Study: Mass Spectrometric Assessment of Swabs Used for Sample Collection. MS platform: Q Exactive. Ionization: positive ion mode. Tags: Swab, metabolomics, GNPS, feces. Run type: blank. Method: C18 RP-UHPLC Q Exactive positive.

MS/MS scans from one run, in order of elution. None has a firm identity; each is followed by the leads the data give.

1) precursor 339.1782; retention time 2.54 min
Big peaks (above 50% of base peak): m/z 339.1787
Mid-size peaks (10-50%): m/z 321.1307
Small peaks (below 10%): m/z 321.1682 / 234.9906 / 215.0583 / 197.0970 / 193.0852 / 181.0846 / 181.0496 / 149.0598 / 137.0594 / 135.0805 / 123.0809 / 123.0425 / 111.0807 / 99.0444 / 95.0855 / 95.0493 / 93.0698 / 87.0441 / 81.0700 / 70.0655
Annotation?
Precursor loses H2O to 321.1682. Small ions: 135.0805 C9H11O+, 111.0807 C7H11O+, 99.0444 C5H7O2+, 95.0855 C7H11+, 95.0493 C6H7O+, 93.0698 C7H9+, 87.0441 C4H7O2+, 81.0700 C6H9+, 70.0655 C4H8N+. Possible markers: 70.0655 (proline immonium).

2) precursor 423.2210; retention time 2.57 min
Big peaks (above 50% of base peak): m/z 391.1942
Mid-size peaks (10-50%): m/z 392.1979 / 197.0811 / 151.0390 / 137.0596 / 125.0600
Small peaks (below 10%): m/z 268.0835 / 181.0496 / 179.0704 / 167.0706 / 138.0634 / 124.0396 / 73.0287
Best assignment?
Precursor loses CH4O to 391.1942. Small ions: 125.0600 C7H9O2+, 124.0396 C6H6NO2+, 73.0287 C3H5O2+.

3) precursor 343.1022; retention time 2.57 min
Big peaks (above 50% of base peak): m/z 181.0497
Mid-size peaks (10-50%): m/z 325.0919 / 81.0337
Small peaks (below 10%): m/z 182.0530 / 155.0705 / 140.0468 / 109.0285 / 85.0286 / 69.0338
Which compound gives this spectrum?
Tentatively COc1cc(C(=O)OCC2OC(O)C(O)C(O)C2O)cc(OC)c1O or a related isomer (C15H20O10, [M+H-H2O]+).
Peak formulas, by exact mass: 325.0919 = C15H17O8+ (H2O lost); 181.0497 = C9H9O4+; 155.0705 = C8H11O3+; 109.0285 = C6H5O2+; 85.0286 = C4H5O2+; 81.0337 = C5H5O+; 69.0338 = C4H5O+
Candidates for C15H20O10 [M+H-H2O]+, with the chance of each: COc1cc(C(=O)OCC2OC(O)C(O)C(O)C2O)cc(OC)c1O: 41%; Benzoic acid + 1O, 2MeO, O-Hex, COc1cc(C(=O)OC2OC(CO)C(O)C(O)C2O)cc(OC)c1O: 5%; other: 54%

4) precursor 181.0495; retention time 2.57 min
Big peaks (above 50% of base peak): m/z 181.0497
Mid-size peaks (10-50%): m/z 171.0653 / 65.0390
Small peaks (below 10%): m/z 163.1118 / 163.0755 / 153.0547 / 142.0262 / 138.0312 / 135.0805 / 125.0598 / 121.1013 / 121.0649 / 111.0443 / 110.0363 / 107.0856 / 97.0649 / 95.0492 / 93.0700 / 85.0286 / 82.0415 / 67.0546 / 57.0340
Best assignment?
Ion formula C9H9O4+; adduct and structure open. Possibly formed in the source.
Peak formulas, by exact mass: 181.0497 = precursor; 153.0547 = C8H9O3+ (CO lost); 142.0262 = C6H6O4+•; 138.0312 = C7H6O3+•; 125.0598 = C7H9O2+ (C2O2 lost); 111.0443 = C6H7O2+ (C3H2O2 lost); 110.0363 = C6H6O2+•; 97.0649 = C6H9O+ (C3O3 lost); 95.0492 = C6H7O+ (C3H2O3 lost); 93.0700 = C7H9+ (C2O4 lost); 85.0286 = C4H5O2+ (C5H4O2 lost); 67.0546 = C5H7+; 65.0390 = C5H5+; 57.0340 = C3H5O+

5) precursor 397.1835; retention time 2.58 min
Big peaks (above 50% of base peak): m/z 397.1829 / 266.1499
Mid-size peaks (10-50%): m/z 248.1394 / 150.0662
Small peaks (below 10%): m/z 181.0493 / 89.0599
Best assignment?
Tentative composition C18H30NaO8+. A better scan would help confirm this.
Peak formulas, by exact mass: 397.1829 = precursor; 181.0493 = C9H9O4+; 89.0599 = C4H9O2+

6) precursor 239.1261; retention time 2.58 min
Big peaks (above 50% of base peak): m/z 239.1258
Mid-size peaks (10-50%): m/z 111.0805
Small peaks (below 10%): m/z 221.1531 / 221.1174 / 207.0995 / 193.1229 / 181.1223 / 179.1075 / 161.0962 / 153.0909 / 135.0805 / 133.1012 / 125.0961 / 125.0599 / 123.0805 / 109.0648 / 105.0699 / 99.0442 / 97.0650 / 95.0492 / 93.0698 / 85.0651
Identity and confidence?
Precursor loses CH4O to 207.0995. Small ions: 135.0805 C9H11O+, 133.1012 C10H13+, 125.0599 C7H9O2+, 111.0805 C7H11O+, 109.0648 C7H9O+, 105.0699 C8H9+, 99.0442 C5H7O2+, 97.0650 C6H9O+, 95.0492 C6H7O+, 93.0698 C7H9+, 85.0651 C5H9O+. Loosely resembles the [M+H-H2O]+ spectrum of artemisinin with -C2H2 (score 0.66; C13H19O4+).

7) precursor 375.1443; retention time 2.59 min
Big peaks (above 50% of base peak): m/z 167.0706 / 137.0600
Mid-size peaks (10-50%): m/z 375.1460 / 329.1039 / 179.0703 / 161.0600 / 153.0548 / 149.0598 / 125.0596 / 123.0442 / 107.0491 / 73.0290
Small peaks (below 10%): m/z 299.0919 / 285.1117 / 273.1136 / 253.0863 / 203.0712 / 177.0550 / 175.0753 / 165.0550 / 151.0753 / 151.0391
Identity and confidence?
Likely formula C20H22O7 ([M+H]+, ion C20H23O7+).
Peak formulas, by exact mass: 375.1460 = precursor; 299.0919 = C17H15O5+ (C3H8O2 lost); 285.1117 = C17H17O4+ (C3H6O3 lost); 273.1136 = C16H17O4+; 253.0863 = C16H13O3+; 203.0712 = C12H11O3+; 179.0703 = C10H11O3+; 177.0550 = C10H9O3+; 175.0753 = C11H11O2+; 167.0706 = C9H11O3+; 165.0550 = C9H9O3+; 161.0600 = C10H9O2+; 153.0548 = C8H9O3+; 151.0753 = C9H11O2+; 151.0391 = C8H7O3+; 149.0598 = C9H9O2+; 137.0600 = C8H9O2+; 125.0596 = C7H9O2+; 123.0442 = C7H7O2+; 107.0491 = C7H7O+; 73.0290 = C3H5O2+
Candidates, with the chance of each: COc1cc(C2Oc3c(OC)cc(C(=O)CCO)cc3C2CO)ccc1O as [M+H]+: 38%; COc1cc(C(O)C(CO)Oc2ccc(C(=O)CCO)cc2OC)ccc1O as [M+H-H2O]+: 4%; other: 58%

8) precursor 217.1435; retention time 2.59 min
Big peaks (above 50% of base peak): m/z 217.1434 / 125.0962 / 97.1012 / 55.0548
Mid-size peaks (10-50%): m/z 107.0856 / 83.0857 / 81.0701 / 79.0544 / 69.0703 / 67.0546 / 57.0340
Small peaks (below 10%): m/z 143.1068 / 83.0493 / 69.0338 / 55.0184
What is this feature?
A weak lead: MG 8:0;O, C11H22O5, [M+H-H2O]+.
Peak formulas, by exact mass: 217.1434 = precursor; 143.1068 = C8H15O2+ (C3H6O2 lost); 107.0856 = C8H11+; 97.1012 = C7H13+; 83.0857 = C6H11+; 83.0493 = C5H7O+; 81.0701 = C6H9+; 79.0544 = C6H7+; 69.0703 = C5H9+; 69.0338 = C4H5O+; 67.0546 = C5H7+; 57.0340 = C3H5O+; 55.0548 = C4H7+; 55.0184 = C3H3O+

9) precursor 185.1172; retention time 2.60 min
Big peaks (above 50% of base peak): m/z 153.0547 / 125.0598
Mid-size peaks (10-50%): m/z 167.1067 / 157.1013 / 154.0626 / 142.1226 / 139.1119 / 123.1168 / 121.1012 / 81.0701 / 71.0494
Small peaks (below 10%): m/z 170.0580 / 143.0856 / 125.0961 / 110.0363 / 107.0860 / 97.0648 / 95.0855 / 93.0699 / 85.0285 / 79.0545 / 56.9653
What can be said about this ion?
Ion formula C10H17O3+; adduct and structure open.
Peak formulas, by exact mass: 167.1067 = C10H15O2+ (H2O lost); 139.1119 = C9H15O+ (CH2O2 lost); 125.0598 = C7H9O2+ (C3H8O lost); 123.1168 = C9H15+ (CH2O3 lost); 121.1012 = C9H13+ (CH2O2 + H2O lost); 107.0860 = C8H11+ (C2H6O3 lost); 97.0648 = C6H9O+ (C4H8O2 lost); 95.0855 = C7H11+ (C3H6O3 lost); 93.0699 = C7H9+ (C3H8O3 lost); 85.0285 = C4H5O2+; 81.0701 = C6H9+; 79.0545 = C6H7+; 71.0494 = C4H7O+

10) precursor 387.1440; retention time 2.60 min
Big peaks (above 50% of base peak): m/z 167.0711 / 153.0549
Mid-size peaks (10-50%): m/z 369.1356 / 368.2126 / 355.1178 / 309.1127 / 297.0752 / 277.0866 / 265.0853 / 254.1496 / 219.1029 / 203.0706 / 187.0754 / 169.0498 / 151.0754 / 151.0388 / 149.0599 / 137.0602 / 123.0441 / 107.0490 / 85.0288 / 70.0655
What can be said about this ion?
Precursor loses CH4O to 355.1178. Small ions: 167.0711 C9H11O3+, 153.0549 C8H9O3+, 137.0602 C8H9O2+, 123.0441 C7H7O2+, 85.0288 C4H5O2+, 70.0655 C4H8N+.

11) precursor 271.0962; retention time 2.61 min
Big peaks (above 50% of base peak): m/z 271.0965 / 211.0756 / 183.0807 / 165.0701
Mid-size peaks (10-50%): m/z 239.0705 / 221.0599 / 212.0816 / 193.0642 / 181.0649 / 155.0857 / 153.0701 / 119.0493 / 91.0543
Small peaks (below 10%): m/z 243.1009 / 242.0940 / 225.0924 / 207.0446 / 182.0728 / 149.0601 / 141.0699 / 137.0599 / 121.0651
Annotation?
Tentatively COc1cc(C=Cc2ccc(O)c(C=O)c2)ccc1O or a related isomer (C16H14O4, [M+H]+). Class: Stilbenes.
Peak formulas, by exact mass: 271.0965 = precursor; 243.1009 = C15H15O3+ (CO lost); 242.0940 = C15H14O3+•; 239.0705 = C15H11O3+ (CH4O lost); 221.0599 = C15H9O2+ (CH6O2 lost); 211.0756 = C14H11O2+ (C2H4O2 lost); 193.0642 = C14H9O+ (C2H6O3 lost); 183.0807 = C13H11O+ (C3H4O3 lost); 181.0649 = C13H9O+ (C3H6O3 lost); 165.0701 = C13H9+; 155.0857 = C12H11+; 153.0701 = C12H9+; 149.0601 = C9H9O2+; 141.0699 = C11H9+; 137.0599 = C8H9O2+; 121.0651 = C8H9O+; 119.0493 = C8H7O+; 91.0543 = C7H7+
Candidates for C16H14O4 [M+H]+, with the chance of each: COc1cc(C=Cc2ccc(O)c(C=O)c2)ccc1O: 12%; COc1cc(C=Cc2ccc(O)cc2)cc(C=O)c1O (in silico): 5%; other: 83%

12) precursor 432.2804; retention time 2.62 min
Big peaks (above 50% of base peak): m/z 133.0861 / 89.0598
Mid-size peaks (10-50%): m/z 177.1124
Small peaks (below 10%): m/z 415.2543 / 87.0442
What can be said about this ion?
Likely Nonaethylene glycol, OCCOCCOCCOCCOCCOCCOCCOCCOCCO (C18H38O10, [M+NH4]+). Class: Organooxygen compounds.
Peak formulas, by exact mass: 415.2543 = C18H39O10+ (NH3 lost); 177.1124 = C8H17O4+ from *CCOCCOCCOCCO; 133.0861 = C6H13O3+ from *CCOCCOCCO; 89.0598 = C4H9O2+ from *CCOCCO; 87.0442 = C4H7O2+
Candidates for C18H38O10 [M+NH4]+, with the chance of each: Nonaethylene glycol, OCCOCCOCCOCCOCCOCCOCCOCCOCCO: 88%; other: 12%

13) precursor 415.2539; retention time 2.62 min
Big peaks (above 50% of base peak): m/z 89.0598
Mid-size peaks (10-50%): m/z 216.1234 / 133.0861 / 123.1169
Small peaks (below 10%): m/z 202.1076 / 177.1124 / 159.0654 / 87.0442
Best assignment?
Likely Nonaethylene glycol, OCCOCCOCCOCCOCCOCCOCCOCCOCCO (C18H38O10, [M+H]+). Class: Organooxygen compounds.
Peak formulas, by exact mass: 177.1124 = C8H17O4+ from *CCOCCOCCOCCO; 159.0654 = C7H11O4+; 133.0861 = C6H13O3+ from *CCOCCOCCO; 123.1169 = C9H15+; 89.0598 = C4H9O2+ from *CCOCCO; 87.0442 = C4H7O2+
Candidates for C18H38O10 [M+H]+, with the chance of each: Nonaethylene glycol, OCCOCCOCCOCCOCCOCCOCCOCCOCCO: 86%; other: 14%

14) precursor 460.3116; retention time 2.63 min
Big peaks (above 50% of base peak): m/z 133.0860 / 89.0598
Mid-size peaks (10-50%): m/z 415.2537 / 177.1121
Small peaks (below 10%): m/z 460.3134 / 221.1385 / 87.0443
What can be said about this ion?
Tentatively PEG-10EO, CCOCCOCCOCCOCCOCCOCCOCCOCCOCCO (C20H42O10, [M+NH4]+). Class: Organooxygen compounds.
Peak formulas, by exact mass: 460.3134 = precursor; 415.2537 = C18H39O10+ (C2H7N lost); 221.1385 = C10H21O5+; 177.1121 = C8H17O4+; 133.0860 = C6H13O3+; 89.0598 = C4H9O2+; 87.0443 = C4H7O2+
Candidates for C20H42O10 [M+NH4]+, with the chance of each: PEG-10EO, CCOCCOCCOCCOCCOCCOCCOCCOCCOCCO: 55%; other: 45%

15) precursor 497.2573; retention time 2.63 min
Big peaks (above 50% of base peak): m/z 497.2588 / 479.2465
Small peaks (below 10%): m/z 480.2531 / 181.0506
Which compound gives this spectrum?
Tentatively OCCOCCOCCOCCOCCOOCCOCCOCCOCCOCCO or a related isomer (C20H42O12, [M+Na]+). Class: Organooxygen compounds. Another ion of the same compound would help confirm this.
Peak formulas, by exact mass: 497.2588 = precursor; 479.2465 = C20H40NaO11+ (H2O lost); 181.0506 = C9H9O4+

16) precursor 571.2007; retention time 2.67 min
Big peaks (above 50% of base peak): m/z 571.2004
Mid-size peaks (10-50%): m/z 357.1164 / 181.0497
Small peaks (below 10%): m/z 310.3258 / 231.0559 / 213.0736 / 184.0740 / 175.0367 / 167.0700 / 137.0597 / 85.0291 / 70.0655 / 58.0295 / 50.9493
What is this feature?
Small ions: 85.0291 C4H5O2+, 70.0655 C4H8N+, 58.0295 C2H4NO+. Possible markers: 70.0655 (proline immonium).

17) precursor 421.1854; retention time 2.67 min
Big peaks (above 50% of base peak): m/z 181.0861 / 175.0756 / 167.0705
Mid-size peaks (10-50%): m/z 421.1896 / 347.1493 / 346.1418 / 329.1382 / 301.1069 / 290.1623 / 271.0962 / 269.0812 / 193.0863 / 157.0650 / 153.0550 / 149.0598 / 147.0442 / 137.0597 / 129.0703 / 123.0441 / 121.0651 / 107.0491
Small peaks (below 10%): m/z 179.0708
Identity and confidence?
Likely formula C22H28O8 ([M+H]+, ion C22H29O8+).
Peak formulas, by exact mass: 421.1896 = precursor; 347.1493 = C19H23O6+ (C3H6O2 lost); 346.1418 = C19H22O6+•; 329.1382 = C19H21O5+ (C3H8O3 lost); 301.1069 = C17H17O5+; 271.0962 = C16H15O4+; 193.0863 = C11H13O3+; 181.0861 = C10H13O3+; 179.0708 = C10H11O3+; 175.0756 = C11H11O2+; 167.0705 = C9H11O3+; 157.0650 = C11H9O+; 153.0550 = C8H9O3+; 149.0598 = C9H9O2+; 147.0442 = C9H7O2+; 137.0597 = C8H9O2+; 129.0703 = C10H9+; 123.0441 = C7H7O2+; 121.0651 = C8H9O+; 107.0491 = C7H7O+

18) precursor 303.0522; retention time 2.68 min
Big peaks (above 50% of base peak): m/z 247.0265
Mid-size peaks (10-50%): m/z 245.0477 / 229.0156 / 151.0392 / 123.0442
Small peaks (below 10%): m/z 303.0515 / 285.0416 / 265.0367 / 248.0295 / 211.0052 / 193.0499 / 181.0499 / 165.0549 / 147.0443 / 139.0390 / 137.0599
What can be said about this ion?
Small ions: 139.0390 C7H7O3+, 123.0442 C7H7O2+. Candidate ion formulas, none certain: C12H15O7S+ (85% of fragment height).

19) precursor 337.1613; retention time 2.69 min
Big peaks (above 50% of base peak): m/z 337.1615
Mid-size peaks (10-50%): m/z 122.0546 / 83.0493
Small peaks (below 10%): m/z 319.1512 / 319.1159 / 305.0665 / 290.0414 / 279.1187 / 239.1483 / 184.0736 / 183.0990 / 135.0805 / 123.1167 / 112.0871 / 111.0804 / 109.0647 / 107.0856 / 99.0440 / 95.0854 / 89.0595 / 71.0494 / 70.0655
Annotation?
Precursor loses H2O to 319.1512. Small ions: 135.0805 C9H11O+, 123.1167 C9H15+, 107.0856 C8H11+, 95.0854 C7H11+, 89.0595 C4H9O2+, 83.0493 C5H7O+, 71.0494 C4H7O+, 70.0655 C4H8N+. Possible markers: 89.0595 (polyethylene glycol unit), 70.0655 (proline immonium).

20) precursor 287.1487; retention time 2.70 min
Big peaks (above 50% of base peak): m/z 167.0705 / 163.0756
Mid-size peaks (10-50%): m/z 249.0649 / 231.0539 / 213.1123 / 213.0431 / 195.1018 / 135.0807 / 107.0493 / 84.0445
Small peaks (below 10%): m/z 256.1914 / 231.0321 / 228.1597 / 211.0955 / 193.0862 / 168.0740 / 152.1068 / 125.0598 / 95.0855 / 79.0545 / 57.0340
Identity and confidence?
Tentatively COc1cc(CCCO)cc(OC)c1OC(CO)CO (C14H22O6, [M+H]+).
Peak formulas, by exact mass: 213.1123 = C11H17O4+ (C3H6O2 lost); 211.0955 = C11H15O4+ (C3H8O2 lost); 195.1018 = C11H15O3+ (C3H8O3 lost); 193.0862 = C11H13O3+ (C3H10O3 lost); 167.0705 = C9H11O3+; 135.0807 = C9H11O+; 125.0598 = C7H9O2+; 107.0493 = C7H7O+; 95.0855 = C7H11+; 79.0545 = C6H7+; 57.0340 = C3H5O+
Candidates for C14H22O6 [M+H]+, with the chance of each: COc1cc(CCCO)cc(OC)c1OC(CO)CO: 63%; other: 37%

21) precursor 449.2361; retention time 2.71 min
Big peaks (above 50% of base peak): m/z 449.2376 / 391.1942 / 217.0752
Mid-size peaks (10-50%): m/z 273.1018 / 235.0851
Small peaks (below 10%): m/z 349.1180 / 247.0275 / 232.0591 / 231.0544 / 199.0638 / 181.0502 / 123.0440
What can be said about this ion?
Tentative composition C19H38NaO10+. Another ion of the same compound would help confirm this.

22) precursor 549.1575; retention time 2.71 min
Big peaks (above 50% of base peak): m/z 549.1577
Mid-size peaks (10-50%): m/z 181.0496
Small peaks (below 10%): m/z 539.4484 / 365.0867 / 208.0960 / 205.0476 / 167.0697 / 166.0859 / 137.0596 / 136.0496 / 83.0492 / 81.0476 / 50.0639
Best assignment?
Tentative composition C24H30NaO13+. A better scan would help confirm this.
Peak formulas, by exact mass: 549.1577 = precursor; 365.0867 = C17H17O9+; 205.0476 = C9H10NaO4+; 181.0496 = C9H9O4+; 167.0697 = C9H11O3+; 137.0596 = C8H9O2+; 83.0492 = C5H7O+
